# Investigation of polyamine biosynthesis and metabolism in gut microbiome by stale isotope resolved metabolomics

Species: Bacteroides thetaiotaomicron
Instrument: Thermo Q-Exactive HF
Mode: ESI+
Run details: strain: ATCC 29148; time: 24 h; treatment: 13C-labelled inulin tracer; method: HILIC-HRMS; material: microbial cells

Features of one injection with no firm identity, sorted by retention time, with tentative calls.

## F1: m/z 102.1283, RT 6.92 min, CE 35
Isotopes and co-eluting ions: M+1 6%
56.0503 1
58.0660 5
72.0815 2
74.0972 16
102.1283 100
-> Tentatively Triethylamine, CCN(CC)CC (C6H15N, [M+H]+). Class: Organonitrogen compounds.
Peak formulas, by exact mass: 58.0660 C3H8N+; 72.0815 C4H10N+; 74.0972 C4H12N+; 102.1283 C6H16N+ precursor
Chance of each structure for C6H15N [M+H]+: Triethylamine, CCN(CC)CC: 0.55; other: 0.45

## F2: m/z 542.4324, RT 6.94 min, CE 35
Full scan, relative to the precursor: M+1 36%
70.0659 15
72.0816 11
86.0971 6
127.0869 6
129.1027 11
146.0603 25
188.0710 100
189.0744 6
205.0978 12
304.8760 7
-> Ion C33H56N3O3+, likely [M+NH4]+ of C33H52N2O3; structure open. Class: Carboxylic acids and derivatives.
Peak formulas, by exact mass: 70.0659 C4H8N+; 72.0816 C4H10N+; 86.0971 C5H12N+; 127.0869 C6H11N2O+; 129.1027 C6H13N2O+; 146.0603 C9H8NO+; 188.0710 C11H10NO2+; 205.0978 C11H13N2O2+

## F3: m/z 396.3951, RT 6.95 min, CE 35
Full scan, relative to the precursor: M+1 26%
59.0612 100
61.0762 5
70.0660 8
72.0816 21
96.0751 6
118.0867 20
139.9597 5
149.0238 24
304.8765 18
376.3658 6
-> Best ion formula, uncertain: C24H50N3O+. Another ion of the same compound would help confirm this.
Peak formulas, by exact mass: 59.0612 C2H7N2+; 61.0762 C2H9N2+; 70.0660 C4H8N+; 72.0816 C4H10N+

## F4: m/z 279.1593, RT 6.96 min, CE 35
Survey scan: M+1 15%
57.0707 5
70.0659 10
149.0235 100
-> Ion C16H23O4+, likely [M+H]+ of C16H22O4; structure open. Class: Benzene and substituted derivatives. A better scan would help confirm this.
Peak formulas, by exact mass: 57.0707 C4H9+; 149.0235 C8H5O3+
Chance of each structure for C16H22O4 [M+H]+: Dibutyl phthalate, CCCCOC(=O)c1ccccc1C(=O)OCCCC: 0.39; Diisobutyl phthalate, CC(C)COC(=O)c1ccccc1C(=O)OCC(C)C: 0.13; MEHP, CCCCC(CC)COC(=O)c1ccccc1C(=O)O: 0.05; Octyl hydrogen phthalate, CCCCCCCCOC(=O)c1ccccc1C(=O)O: 0.04; other: 0.39

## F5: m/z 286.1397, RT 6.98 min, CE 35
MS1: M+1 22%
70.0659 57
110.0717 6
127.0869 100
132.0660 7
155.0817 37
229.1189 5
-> Tentatively Glycyl-prolyl-hydroxyproline, NCC(=O)N1CCCC1C(=O)N1CC(O)CC1C(=O)O or a related isomer (C12H19N3O5, [M+H]+). Class: Carboxylic acids and derivatives.
Peak formulas, by exact mass: 70.0659 C4H8N+; 110.0717 C5H8N3+; 127.0869 C6H11N2O+; 132.0660 C5H10NO3+; 155.0817 C7H11N2O2+; 229.1189 C10H17N2O4+
Chance of each structure for C12H19N3O5 [M+H]+: Glycyl-prolyl-hydroxyproline, NCC(=O)N1CCCC1C(=O)N1CC(O)CC1C(=O)O: 0.69; Gly-Pro-Hyp, NCC(=O)N1CCCC1C(=O)N1CCC(O)C1C(=O)O: 0.03; other: 0.28

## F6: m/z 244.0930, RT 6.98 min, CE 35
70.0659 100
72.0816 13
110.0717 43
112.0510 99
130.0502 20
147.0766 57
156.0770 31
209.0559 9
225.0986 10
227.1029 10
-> Best ion formula, uncertain: C9H14N3O5+. Possibly formed in the source. The spectrum may be mixed.
Peak formulas, by exact mass: 70.0659 C4H8N+; 72.0816 C4H10N+; 110.0717 C5H8N3+; 112.0510 C4H6N3O+; 130.0502 C5H8NO3+; 147.0766 C5H11N2O3+; 156.0770 C6H10N3O2+; 209.0559 C9H9N2O4+

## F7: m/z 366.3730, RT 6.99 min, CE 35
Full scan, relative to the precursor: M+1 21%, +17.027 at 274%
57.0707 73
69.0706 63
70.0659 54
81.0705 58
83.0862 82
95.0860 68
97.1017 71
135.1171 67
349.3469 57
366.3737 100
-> Ion C24H48NO+, likely [M+H]+ of C24H47NO; structure open. Class: Fatty Acyls.
Peak formulas, by exact mass: 57.0707 C4H9+; 69.0706 C5H9+; 70.0659 C4H8N+; 81.0705 C6H9+; 83.0862 C6H11+; 95.0860 C7H11+; 97.1017 C7H13+; 135.1171 C10H15+; 349.3469 C24H45O+; 366.3737 C24H48NO+ precursor

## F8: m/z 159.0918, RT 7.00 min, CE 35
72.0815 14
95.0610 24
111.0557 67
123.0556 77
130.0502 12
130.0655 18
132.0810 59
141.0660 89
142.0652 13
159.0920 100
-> Mass differences fit HCN to 132.0810. Low-mass fragments fit 142.0652 C10H8N+, 132.0810 C9H10N+, 130.0655 C9H8N+, 95.0610 C5H7N2+. Often a marker: 130.0655 (indole methylene); isomers are possible. The spectrum may be mixed.

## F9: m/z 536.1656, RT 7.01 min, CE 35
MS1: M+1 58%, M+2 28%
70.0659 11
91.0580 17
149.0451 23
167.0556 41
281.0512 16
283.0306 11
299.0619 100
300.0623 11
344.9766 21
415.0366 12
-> Low-mass fragments fit 149.0451 C5H9O5+, 70.0659 C4H8N+.

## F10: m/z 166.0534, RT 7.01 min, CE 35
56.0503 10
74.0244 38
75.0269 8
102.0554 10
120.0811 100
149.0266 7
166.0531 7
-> Likely Methionine sulfoxide, C[S+]([O-])CCC(N)C(=O)O (C5H11NO3S, [M+H]+). Much of the strong signal is not assigned to this ion.

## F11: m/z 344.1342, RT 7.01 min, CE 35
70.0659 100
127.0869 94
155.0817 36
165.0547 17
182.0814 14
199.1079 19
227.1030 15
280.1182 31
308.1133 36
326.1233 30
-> Tentatively N-Fructosyl tyrosine, O=C(O)C(Cc1ccc(O)cc1)NCC1(O)OC(CO)C(O)C1O or a related isomer (C15H21NO8, [M+H]+). The spectrum may be mixed.
Peak formulas, by exact mass: 70.0659 C4H8N+; 165.0547 C9H9O3+; 182.0814 C9H12NO3+; 280.1182 C14H18NO5+; 308.1133 C15H18NO6+
Chance of each structure for C15H21NO8 [M+H]+: N-Fructosyl tyrosine, O=C(O)C(Cc1ccc(O)cc1)NCC1(O)OC(CO)C(O)C1O: 0.09; N-(1-deoxy-fructopyranos-1-yl)-tyrosine betaine, O=C(O)C(Cc1ccc(O)cc1)NCC1(O)OCC(O)C(O)C1O: 0.04; other: 0.87

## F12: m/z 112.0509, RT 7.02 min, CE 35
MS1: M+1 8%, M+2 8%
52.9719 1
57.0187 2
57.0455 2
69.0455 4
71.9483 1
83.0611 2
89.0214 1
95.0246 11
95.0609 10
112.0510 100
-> Tentatively Cytosine, N=c1ccnc(O)[nH]1 (C4H5N3O, [M+H]+).

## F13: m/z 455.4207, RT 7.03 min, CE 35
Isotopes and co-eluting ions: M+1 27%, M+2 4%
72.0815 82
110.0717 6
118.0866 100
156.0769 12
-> Candidate ion formulas, none certain: C27H55N2O3+ (score 0.83, explains 59%). If right, neutral C27H54N2O3, [M+H]+. Under C27H55N2O3+: main product ions: 118.0866 C5H12NO2+, 72.0815 C4H10N+.

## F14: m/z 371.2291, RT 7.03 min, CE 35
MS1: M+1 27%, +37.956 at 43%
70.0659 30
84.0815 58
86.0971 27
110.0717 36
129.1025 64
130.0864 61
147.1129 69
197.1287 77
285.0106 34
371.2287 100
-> Ion C17H31N4O5+, likely [M+H]+ of C17H30N4O5; structure open. Class: Polypeptides.
Peak formulas, by exact mass: 70.0659 C4H8N+; 84.0815 C5H10N+; 86.0971 C5H12N+; 110.0717 C5H8N3+; 129.1025 C6H13N2O+; 130.0864 C6H12NO2+; 147.1129 C6H15N2O2+; 197.1287 C10H17N2O2+; 371.2287 C17H31N4O5+ precursor
Chance of each structure for C17H30N4O5 [M+H]+: Pyroglutamylisoleucyllysine, CCC(C)C(NC(=O)C1CCC(=O)N1)C(=O)NC(CCCCN)C(=O)O: 0.16; PyroGlu-Leu-Lys, CC(C)CC(NC(=O)C1CCC(=O)N1)C(=O)NC(CCCCN)C(=O)O: 0.04; other: 0.80

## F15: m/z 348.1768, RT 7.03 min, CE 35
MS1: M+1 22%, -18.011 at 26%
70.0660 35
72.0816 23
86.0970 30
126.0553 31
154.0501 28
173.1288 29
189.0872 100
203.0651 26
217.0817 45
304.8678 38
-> Best ion formula, uncertain: C14H26N3O7+.
Peak formulas, by exact mass: 70.0660 C4H8N+; 72.0816 C4H10N+; 86.0970 C5H12N+; 126.0553 C6H8NO2+; 154.0501 C7H8NO3+; 173.1288 C8H17N2O2+; 189.0872 C7H13N2O4+
Chance of each structure for C14H25N3O7 [M+H]+: Ser-Glu-Ile, CCC(C)C(NC(=O)C(CCC(=O)O)NC(=O)C(N)CO)C(=O)O: 0.14; Ser-Glu-Leu, CC(C)CC(NC(=O)C(CCC(=O)O)NC(=O)C(N)CO)C(=O)O: 0.11; Ile-Glu-Ser, CCC(C)C(N)C(=O)NC(CCC(=O)O)C(=O)NC(CO)C(=O)O: 0.07; other: 0.68

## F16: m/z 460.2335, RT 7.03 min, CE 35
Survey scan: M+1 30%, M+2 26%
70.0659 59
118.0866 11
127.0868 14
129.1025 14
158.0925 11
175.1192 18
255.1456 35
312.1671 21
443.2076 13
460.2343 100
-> Ion C18H34N7O5S+, likely [M+H]+ of C18H33N7O5S; structure open.
Peak formulas, by exact mass: 70.0659 C4H8N+; 118.0866 C5H12NO2+; 127.0868 C6H11N2O+; 129.1025 C6H13N2O+; 158.0925 C6H12N3O2+; 175.1192 C6H15N4O2+; 255.1456 C11H19N4O3+; 312.1671 C13H22N5O4+; 443.2076 C18H31N6O5S+; 460.2343 C18H34N7O5S+ precursor
Chance of each structure for C18H33N7O5S [M+H]+: CSCCC(N)C(=O)NCC(=O)N1CCCC1C(=O)NC(CCCNC(=N)N)C(=O)O (in silico): 0.14; CSCCC(NC(=O)CN)C(=O)N1CCCC1C(=O)NC(CCCN=C(N)N)C(=O)O: 0.03; other: 0.83

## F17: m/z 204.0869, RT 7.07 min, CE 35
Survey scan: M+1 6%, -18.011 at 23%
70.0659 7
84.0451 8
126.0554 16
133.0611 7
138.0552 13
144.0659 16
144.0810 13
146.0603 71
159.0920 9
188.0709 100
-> The ion is C8H14NO5+. A better scan would help confirm this. Much of the strong signal is not assigned to this ion.

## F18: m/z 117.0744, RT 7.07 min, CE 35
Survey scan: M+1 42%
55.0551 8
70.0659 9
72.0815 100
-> Best ion formula, uncertain: C5H10NO2+. The selected precursor is its M+1 isotope peak.

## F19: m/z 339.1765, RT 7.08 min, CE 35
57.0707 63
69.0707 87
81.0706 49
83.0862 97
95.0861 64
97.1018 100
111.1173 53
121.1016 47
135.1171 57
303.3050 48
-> Candidate ion formulas, none certain: C13H27N2O8+ (score 0.63, explains 81%). Under C13H27N2O8+: peaks explained: 135.1171 C10H15+, 121.1016 C9H13+, 111.1173 C8H15+, 97.1018 C7H13+, 95.0861 C7H11+, 83.0862 C6H11+, 81.0706 C6H9+, 69.0707 C5H9+, 57.0707 C4H9+. The spectrum may be mixed.

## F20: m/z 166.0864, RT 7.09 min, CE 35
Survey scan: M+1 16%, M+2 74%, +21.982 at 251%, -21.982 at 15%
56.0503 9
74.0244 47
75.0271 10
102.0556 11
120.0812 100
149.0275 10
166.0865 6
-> Ion C9H12NO2+, likely [M+H]+ of C9H11NO2; structure open. A better scan would help confirm this.
Peak formulas, by exact mass: 56.0503 C3H6N+; 74.0244 C2H4NO2+; 102.0556 C4H8NO2+; 120.0812 C8H10N+; 166.0865 C9H12NO2+ precursor
Chance of each structure for C9H11NO2 [M+H]+: Phenylalanine, NC(Cc1ccccc1)C(=O)O: 0.26; other: 0.74

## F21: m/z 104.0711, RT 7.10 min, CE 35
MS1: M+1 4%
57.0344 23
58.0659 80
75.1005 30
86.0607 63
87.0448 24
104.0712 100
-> Ion C4H10NO2+, likely [M+H]+ of C4H9NO2; structure open.
Peak formulas, by exact mass: 57.0344 C3H5O+; 58.0659 C3H8N+; 86.0607 C4H8NO+; 87.0448 C4H7O2+; 104.0712 C4H10NO2+ precursor
Chance of each structure for C4H9NO2 [M+H]+: 2-(aminomethyl)-3-hydroxypropanal, NCC(C=O)CO: 0.12; 4-amino-3-hydroxybutan-2-one, CC(=O)C(O)CN: 0.06; 3-aminoisobutanoic acid, CC(CN)C(=O)O: 0.04; other: 0.78

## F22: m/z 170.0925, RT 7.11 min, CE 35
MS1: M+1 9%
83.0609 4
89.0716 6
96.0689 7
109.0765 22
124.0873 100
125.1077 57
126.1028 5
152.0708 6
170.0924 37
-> Likely 1-Methyl-L-histidine, Cn1cnc(CC(N)C(=O)O)c1 (C7H11N3O2, [M+H]+). Class: Carboxylic acids and derivatives.
Peak formulas, by exact mass: 83.0609 C4H7N2+ (piece *c1cn(C)cn1); 89.0716 C3H9N2O+; 109.0765 C6H9N2+; 124.0873 C6H10N3+; 126.1028 C6H12N3+; 170.0924 C7H12N3O2+ precursor
Chance of each structure for C7H11N3O2 [M+H]+: 1-Methyl-L-histidine, Cn1cnc(CC(N)C(=O)O)c1: 0.74; 3-methylhistidine, Cn1cncc1CC(N)C(=O)O: 0.04; other: 0.22

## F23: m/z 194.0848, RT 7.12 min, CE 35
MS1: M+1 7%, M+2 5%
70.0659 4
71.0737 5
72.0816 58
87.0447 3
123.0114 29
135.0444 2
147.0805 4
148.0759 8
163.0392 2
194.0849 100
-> Ion C7H16NO3S+, likely [M+H-H2O]+ of C7H17NO4S; structure open. A better scan would help confirm this.
Peak formulas, by exact mass: 70.0659 C4H8N+; 72.0816 C4H10N+; 87.0447 C4H7O2+; 123.0114 C3H7O3S+; 194.0849 C7H16NO3S+ precursor
Chance of each structure for C7H17NO4S [M+H-H2O]+: 3-[2-hydroxypropyl(methyl)amino]propane-1-sulfonic acid, CC(O)CN(C)CCCS(=O)(=O)O: 0.32; other: 0.68

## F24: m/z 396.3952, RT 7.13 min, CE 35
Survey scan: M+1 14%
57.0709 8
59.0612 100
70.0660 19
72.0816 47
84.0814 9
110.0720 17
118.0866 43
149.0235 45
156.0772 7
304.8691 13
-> Best ion formula, uncertain: C24H50N3O+. Another ion of the same compound would help confirm this.
Peak formulas, by exact mass: 57.0709 C4H9+; 59.0612 C2H7N2+; 70.0660 C4H8N+; 72.0816 C4H10N+; 84.0814 C5H10N+; 110.0720 C5H8N3+

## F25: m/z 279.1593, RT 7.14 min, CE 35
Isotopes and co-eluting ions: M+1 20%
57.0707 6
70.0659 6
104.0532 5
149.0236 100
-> Tentatively Dibutyl phthalate, CCCCOC(=O)c1ccccc1C(=O)OCCCC or a related isomer (C16H22O4, [M+H]+). Class: Benzene and substituted derivatives. A better scan would help confirm this.
Peak formulas, by exact mass: 57.0707 C4H9+; 149.0236 C8H5O3+
Chance of each structure for C16H22O4 [M+H]+: Dibutyl phthalate, CCCCOC(=O)c1ccccc1C(=O)OCCCC: 0.35; Diisobutyl phthalate, CC(C)COC(=O)c1ccccc1C(=O)OCC(C)C: 0.09; MEHP, CCCCC(CC)COC(=O)c1ccccc1C(=O)O: 0.03; Octyl hydrogen phthalate, CCCCCCCCOC(=O)c1ccccc1C(=O)O: 0.03; other: 0.50

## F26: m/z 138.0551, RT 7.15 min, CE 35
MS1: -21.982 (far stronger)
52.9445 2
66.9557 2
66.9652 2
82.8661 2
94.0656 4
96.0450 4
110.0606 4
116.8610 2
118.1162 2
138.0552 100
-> The ion is C7H8NO2+.

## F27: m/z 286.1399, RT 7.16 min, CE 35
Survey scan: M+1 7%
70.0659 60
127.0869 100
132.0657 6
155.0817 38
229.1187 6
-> Tentatively Glycyl-prolyl-hydroxyproline, NCC(=O)N1CCCC1C(=O)N1CC(O)CC1C(=O)O or a related isomer (C12H19N3O5, [M+H]+). Class: Carboxylic acids and derivatives.
Peak formulas, by exact mass: 70.0659 C4H8N+; 127.0869 C6H11N2O+; 132.0657 C5H10NO3+; 155.0817 C7H11N2O2+; 229.1187 C10H17N2O4+
Chance of each structure for C12H19N3O5 [M+H]+: Glycyl-prolyl-hydroxyproline, NCC(=O)N1CCCC1C(=O)N1CC(O)CC1C(=O)O: 0.70; Gly-Pro-Hyp, NCC(=O)N1CCCC1C(=O)N1CCC(O)C1C(=O)O: 0.03; other: 0.27

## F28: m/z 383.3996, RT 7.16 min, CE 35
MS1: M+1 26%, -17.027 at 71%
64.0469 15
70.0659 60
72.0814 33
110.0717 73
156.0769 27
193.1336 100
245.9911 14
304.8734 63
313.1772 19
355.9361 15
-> Best ion formula, uncertain: C24H51N2O+. Another ion of the same compound would help confirm this.

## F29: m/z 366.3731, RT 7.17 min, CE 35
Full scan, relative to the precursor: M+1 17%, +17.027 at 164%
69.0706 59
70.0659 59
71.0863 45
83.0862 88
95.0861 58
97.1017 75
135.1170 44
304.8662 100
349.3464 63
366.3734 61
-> Best ion formula, uncertain: C24H48NO+.
Peak formulas, by exact mass: 69.0706 C5H9+; 70.0659 C4H8N+; 71.0863 C5H11+; 83.0862 C6H11+; 95.0861 C7H11+; 97.1017 C7H13+; 135.1170 C10H15+; 366.3734 C24H48NO+ precursor

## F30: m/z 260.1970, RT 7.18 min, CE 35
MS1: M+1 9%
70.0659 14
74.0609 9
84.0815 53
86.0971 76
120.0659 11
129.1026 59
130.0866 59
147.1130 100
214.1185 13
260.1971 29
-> Ion C12H26N3O3+, likely [M+H]+ of C12H25N3O3; structure open. Class: Carboxylic acids and derivatives.
Peak formulas, by exact mass: 70.0659 C4H8N+; 74.0609 C3H8NO+; 84.0815 C5H10N+; 86.0971 C5H12N+; 120.0659 C4H10NO3+; 129.1026 C6H13N2O+; 130.0866 C6H12NO2+; 147.1130 C6H15N2O2+; 260.1971 C12H26N3O3+ precursor
Chance of each structure for C12H25N3O3 [M+H]+: isoleucyl-lysine, CCC(C)C(N)C(=O)NC(CCCCN)C(=O)O: 0.20; leucyllysine, CC(C)CC(N)C(=O)NC(CCCCN)C(=O)O: 0.12; other: 0.68

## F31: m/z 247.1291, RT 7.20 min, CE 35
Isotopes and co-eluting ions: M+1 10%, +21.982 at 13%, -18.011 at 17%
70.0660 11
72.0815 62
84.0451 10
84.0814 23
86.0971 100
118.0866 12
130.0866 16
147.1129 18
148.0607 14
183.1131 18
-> Ion C10H19N2O5+, likely [M+H]+ of C10H18N2O5; structure open.
Peak formulas, by exact mass: 70.0660 C4H8N+; 72.0815 C4H10N+; 84.0451 C4H6NO+; 84.0814 C5H10N+; 86.0971 C5H12N+; 118.0866 C5H12NO2+; 130.0866 C6H12NO2+; 147.1129 C6H15N2O2+; 148.0607 C5H10NO4+; 183.1131 C9H15N2O2+
Chance of each structure for C10H18N2O5 [M+H]+: Ile-Asp, CCC(C)C(N)C(=O)NC(CC(=O)O)C(=O)O: 0.13; Leu-Asp, CC(C)CC(N)C(=O)NC(CC(=O)O)C(=O)O: 0.11; Asp-Ile, CCC(C)C(NC(=O)C(N)CC(=O)O)C(=O)O: 0.07; other: 0.69

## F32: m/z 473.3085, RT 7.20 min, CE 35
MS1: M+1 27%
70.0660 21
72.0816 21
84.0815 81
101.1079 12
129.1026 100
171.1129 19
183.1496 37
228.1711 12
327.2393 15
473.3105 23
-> Tentatively CC(NC(=O)C(NC(=O)C(NC(=O)C(N)CCCCN)C(C)C)C(C)C)C(=O)NCC(=O)O or a related isomer (C21H40N6O6, [M+H]+). Class: Carboxylic acids and derivatives.
Peak formulas, by exact mass: 70.0660 C4H8N+; 72.0816 C4H10N+; 84.0815 C5H10N+; 101.1079 C5H13N2+; 129.1026 C6H13N2O+; 171.1129 C8H15N2O2+; 183.1496 C10H19N2O+; 228.1711 C11H22N3O2+; 327.2393 C16H31N4O3+; 473.3105 C21H41N6O6+ precursor
Chance of each structure for C21H40N6O6 [M+H]+: CC(NC(=O)C(NC(=O)C(NC(=O)C(N)CCCCN)C(C)C)C(C)C)C(=O)NCC(=O)O: 0.59; other: 0.41

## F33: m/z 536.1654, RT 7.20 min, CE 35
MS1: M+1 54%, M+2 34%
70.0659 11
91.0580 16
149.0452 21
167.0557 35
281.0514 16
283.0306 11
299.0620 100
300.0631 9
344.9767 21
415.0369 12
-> Low-mass fragments fit 149.0452 C5H9O5+, 70.0659 C4H8N+.

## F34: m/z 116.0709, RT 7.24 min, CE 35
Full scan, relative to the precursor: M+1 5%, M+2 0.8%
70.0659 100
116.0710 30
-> Likely Proline, O=C(O)C1CCCN1 or a close isomer (C5H9NO2, [M+H]+).
Peak formulas, by exact mass: 70.0659 C4H8N+; 116.0710 C5H10NO2+ precursor
Chance of each structure for C5H9NO2 [M+H]+: Proline, O=C(O)C1CCCN1: 0.31; other: 0.69
